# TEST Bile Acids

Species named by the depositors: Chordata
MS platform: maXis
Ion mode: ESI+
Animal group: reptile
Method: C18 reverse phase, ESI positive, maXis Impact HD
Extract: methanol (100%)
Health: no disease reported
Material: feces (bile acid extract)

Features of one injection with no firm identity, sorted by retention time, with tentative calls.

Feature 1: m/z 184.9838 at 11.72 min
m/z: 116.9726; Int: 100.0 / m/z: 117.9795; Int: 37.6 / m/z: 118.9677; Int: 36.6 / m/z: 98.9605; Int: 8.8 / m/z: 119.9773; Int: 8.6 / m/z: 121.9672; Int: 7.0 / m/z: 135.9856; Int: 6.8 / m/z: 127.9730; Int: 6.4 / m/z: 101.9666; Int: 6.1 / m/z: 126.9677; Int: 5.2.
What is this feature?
Likely inorganic or metal-containing ion.

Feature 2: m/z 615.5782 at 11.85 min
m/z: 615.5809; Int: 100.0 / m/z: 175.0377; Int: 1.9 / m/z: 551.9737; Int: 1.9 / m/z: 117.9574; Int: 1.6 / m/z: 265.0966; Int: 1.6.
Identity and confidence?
Ion formula probably C38H76N2NaO2+. This ion alone may not settle the call.

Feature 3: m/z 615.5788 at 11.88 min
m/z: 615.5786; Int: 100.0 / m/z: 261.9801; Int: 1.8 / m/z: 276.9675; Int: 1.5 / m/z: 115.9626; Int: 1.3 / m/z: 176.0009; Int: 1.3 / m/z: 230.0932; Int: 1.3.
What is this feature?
Likely inorganic or metal-containing ion.
